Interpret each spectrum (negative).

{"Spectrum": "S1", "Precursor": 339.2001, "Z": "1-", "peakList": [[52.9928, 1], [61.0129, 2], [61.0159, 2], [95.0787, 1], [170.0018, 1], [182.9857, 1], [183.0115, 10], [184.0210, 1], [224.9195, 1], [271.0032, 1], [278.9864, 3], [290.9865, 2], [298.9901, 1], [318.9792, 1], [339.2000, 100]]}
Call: Ion C19H31O3S-, likely [M-H]- of C19H32O3S; structure open. Eluted at 17.4 min.

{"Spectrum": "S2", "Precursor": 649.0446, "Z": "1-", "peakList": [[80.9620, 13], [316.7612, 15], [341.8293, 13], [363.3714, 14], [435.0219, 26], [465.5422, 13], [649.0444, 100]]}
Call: Likely inorganic or metal-containing ion. Eluted at 17.5 min.

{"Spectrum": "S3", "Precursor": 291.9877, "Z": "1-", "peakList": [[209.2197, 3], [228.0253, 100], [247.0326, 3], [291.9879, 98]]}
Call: Ion formula probably C8H4F6NO2S-. Eluted at 18.8 min.
Possible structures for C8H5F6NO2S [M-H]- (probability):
3,5-bis(trifluoromethyl)benzenesulfonamide, NS(=O)(=O)c1cc(C(F)(F)F)cc(C(F)(F)F)c1: 0.35
none of these: 0.65
Peaks:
228.0253: C8H4F6N- (O2S lost)
291.9879: precursor

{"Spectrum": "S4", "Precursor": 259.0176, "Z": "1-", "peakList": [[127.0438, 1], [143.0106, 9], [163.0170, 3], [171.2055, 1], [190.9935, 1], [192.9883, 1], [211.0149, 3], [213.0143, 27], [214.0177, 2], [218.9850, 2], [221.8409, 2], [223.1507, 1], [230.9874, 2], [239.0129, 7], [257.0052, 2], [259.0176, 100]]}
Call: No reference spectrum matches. No formula scored well. Precursor loses HF to 239.0129, CH4S to 211.0149. Eluted at 18.8 min.

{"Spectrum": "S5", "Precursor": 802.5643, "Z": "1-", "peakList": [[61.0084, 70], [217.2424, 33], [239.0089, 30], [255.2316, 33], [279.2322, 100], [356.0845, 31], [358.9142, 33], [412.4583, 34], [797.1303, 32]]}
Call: Ion formula C43H81NO10P-; adduct and structure open. This scan alone may not settle the call. Eluted at 16.4 min.

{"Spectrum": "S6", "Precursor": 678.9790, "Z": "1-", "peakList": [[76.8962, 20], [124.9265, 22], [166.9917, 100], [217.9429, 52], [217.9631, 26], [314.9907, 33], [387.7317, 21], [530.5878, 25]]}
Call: Likely inorganic or metal-containing ion. Eluted at 19.7 min.

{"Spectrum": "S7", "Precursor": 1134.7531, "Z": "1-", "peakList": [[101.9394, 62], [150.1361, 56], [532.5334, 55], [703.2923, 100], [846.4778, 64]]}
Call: Ion formula probably C56H100N11O13-. This ion alone may not settle the call. Eluted at 18.8 min.
Peaks:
703.2923: C25H41N11O13-•

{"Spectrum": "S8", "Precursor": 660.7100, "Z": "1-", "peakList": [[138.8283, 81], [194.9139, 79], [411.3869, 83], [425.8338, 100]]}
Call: Likely inorganic or metal-containing ion. Eluted at 18.6 min.

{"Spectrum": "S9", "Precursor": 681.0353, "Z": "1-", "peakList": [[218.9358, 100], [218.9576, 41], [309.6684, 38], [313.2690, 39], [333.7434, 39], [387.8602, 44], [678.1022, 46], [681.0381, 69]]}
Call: Likely inorganic or metal-containing ion. Eluted at 17.7 min.

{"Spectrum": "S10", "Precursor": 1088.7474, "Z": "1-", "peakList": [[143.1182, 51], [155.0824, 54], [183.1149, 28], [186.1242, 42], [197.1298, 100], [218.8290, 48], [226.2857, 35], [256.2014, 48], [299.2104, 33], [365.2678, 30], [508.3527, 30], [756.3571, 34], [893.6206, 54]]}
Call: Ion formula probably C55H98N11O11-. This scan alone may not settle the call. Eluted at 18.8 min.
Possible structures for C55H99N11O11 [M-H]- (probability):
CCC1NC(=O)CN(C)C(=O)C(C(C)C)N(C)C(=O)C(CC(C)C)N(C)C(=O)C(CC(C)C)N(C)C(=O)C(C)NC(=O)C(C)NC(=O)C(CC(C)C)N(C)C(=O)C(C(C)C)NC(=O)C(CC(C)C)N(C)C(=O)CN(C)C1=O: 0.10
none of these: 0.90
Peaks:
155.0824: C7H11N2O2-
183.1149: C9H15N2O2-
197.1298: C10H17N2O2-
256.2014: C9H22N9-
299.2104: C14H27N4O3-
893.6206: C44H81N10O9-

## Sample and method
Sample origin: Mus musculus
Mass spectrometer: Thermo Q Exactive HF-X Orbitrap
Extract: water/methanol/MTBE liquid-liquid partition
Material: liver
Strain: C57BL/6J
Method: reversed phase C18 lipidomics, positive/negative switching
Genotype: p53 K316P mutant
Sample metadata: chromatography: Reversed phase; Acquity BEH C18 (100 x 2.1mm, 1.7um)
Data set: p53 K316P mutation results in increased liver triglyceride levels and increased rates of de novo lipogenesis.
